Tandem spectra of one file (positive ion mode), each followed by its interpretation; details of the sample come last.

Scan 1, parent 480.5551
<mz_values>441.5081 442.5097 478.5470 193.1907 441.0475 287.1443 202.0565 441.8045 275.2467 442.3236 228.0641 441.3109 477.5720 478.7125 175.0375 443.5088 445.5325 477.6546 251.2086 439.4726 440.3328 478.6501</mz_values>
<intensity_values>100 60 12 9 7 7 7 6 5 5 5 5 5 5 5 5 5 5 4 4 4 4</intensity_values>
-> Ion formula probably C33H70N+. A better scan would help confirm this. Much of the strong signal is not assigned to this ion. RT 663 s.

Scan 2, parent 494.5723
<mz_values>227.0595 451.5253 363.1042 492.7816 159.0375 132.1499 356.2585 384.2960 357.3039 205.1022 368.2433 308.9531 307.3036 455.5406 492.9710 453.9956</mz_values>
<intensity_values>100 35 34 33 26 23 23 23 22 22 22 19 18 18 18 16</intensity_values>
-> Ion formula probably C34H72N+. A better scan would help confirm this. RT 664 s.

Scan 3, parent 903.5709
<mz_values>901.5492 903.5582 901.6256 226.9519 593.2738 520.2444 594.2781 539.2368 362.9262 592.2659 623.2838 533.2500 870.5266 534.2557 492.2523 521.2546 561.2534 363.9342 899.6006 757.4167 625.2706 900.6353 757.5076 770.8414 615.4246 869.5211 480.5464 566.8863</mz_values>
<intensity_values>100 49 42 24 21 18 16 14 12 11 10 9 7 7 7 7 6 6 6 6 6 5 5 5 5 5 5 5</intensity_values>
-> Ion formula probably C55H75N4O7+. A better scan would help confirm this. RT 679 s.

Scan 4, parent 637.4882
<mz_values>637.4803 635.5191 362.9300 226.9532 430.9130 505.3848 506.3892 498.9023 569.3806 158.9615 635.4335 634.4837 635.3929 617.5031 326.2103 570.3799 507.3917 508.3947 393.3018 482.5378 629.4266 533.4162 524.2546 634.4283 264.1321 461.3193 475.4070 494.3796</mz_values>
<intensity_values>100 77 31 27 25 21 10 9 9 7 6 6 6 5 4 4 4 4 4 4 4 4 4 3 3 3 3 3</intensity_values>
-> Ion formula probably C39H66NaO5+. Another ion of the same compound would help confirm this. Much of the strong signal is not assigned to this ion. RT 683 s.

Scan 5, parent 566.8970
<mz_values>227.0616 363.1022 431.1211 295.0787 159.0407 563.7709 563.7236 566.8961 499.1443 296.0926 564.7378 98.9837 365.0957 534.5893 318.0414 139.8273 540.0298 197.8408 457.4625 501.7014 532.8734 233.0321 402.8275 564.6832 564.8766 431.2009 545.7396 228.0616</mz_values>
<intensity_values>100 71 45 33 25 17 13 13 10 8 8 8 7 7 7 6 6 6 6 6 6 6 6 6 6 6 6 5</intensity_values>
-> Reads as inorganic or metal-containing ion. A better scan would help confirm this. Estimated probability 0.78. RT 691 s.

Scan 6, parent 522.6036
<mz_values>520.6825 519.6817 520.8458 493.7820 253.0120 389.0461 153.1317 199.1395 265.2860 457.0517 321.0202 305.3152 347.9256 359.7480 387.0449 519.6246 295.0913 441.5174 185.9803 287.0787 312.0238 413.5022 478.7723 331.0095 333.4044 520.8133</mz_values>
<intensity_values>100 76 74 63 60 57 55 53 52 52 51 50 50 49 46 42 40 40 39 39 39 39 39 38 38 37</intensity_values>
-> Ion formula probably C36H76N+. A better scan would help confirm this. RT 696 s.

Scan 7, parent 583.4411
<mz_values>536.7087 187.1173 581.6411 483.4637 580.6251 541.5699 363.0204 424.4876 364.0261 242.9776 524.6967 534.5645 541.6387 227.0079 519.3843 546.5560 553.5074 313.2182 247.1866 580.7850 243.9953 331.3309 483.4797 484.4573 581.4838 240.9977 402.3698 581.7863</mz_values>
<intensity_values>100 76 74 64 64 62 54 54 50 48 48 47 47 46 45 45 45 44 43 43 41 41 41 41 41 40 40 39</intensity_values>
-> Ion formula probably C30H63O10+. RT 713 s.

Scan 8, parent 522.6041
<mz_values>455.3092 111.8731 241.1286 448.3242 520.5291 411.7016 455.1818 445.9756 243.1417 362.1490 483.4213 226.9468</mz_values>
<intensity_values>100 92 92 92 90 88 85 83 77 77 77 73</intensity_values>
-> Reads as inorganic or metal-containing ion. A better scan would help confirm this. Estimated probability 0.75. RT 729 s.

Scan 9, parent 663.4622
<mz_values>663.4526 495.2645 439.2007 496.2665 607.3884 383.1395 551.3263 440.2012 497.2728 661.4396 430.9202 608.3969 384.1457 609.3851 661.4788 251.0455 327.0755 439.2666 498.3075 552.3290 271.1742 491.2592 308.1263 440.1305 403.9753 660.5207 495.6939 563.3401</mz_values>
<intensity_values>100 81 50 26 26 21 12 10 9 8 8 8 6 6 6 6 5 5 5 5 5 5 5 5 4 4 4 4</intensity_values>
<annotation>"C42H64O4P+ precursor" "C30H40O4P+" "C26H32O4P+" "" "C38H56O4P+ (loss of C4H8)" "C22H24O4P+" "C34H48O4P+" "" "" "" "" "" "" "" "" "C12H12O4P+" "C18H16O4P+" "" "" "" "" "" "" "" "" "" "" ""</annotation>
-> Ion formula probably C42H64O4P+. A better scan would help confirm this. Estimated probability 0.74. RT 731 s.
Chance of each structure for C42H63O4P [M+H]+: Tris(2,4-di-tert-butylphenyl)phosphate, CC(C)(C)c1ccc(OP(=O)(Oc2ccc(C(C)(C)C)cc2C(C)(C)C)Oc2ccc(C(C)(C)C)cc2C(C)(C)C)c(C(C)(C)C)c1, p=0.12; something else, p=0.88

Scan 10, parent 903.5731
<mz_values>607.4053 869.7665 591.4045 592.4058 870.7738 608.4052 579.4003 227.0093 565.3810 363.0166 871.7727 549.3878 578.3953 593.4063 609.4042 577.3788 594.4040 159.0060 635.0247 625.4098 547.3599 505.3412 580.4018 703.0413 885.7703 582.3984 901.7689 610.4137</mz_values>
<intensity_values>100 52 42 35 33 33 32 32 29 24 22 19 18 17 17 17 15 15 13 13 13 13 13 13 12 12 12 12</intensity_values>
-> C55H75N4O7+; most likely C55H74N4O7 as [M+H]+. No structure assigned. A better scan would help confirm this. Estimated probability 0.71. RT 747 s.
Chance of each structure for C55H74N4O7 [M+H]+: C=Cc1c(C)c2cc3nc(c4c5nc(cc6[nH]c(cc1[nH]2)c(C)c6CC)C(C)=C5C(=O)OC4(O)C(=O)OC)C(CCC(=O)OCC=C(C)CCCC(C)CCCC(C)CCCC(C)C)C3C, p=0.08; CCC1=C(C)C2=NC1=CC1=C(C)C3=C(O)C(O)(C(=O)OC)C(=C4NC(=CC5=NC(=C2)C(C(C)=O)=C5C)C(C)C4CCC(=O)OCC=C(C)CCCC(C)CCCC(C)CCCC(C)C)C3=N1, p=0.03; something else, p=0.89

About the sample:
Sample origin: Cyanobacteria
MS platform: maXis
Preparation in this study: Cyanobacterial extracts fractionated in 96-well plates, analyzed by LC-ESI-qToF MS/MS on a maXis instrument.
Method: LC-ESI-qToF MS/MS, maXis
Title: Cyanobacteria
Accession: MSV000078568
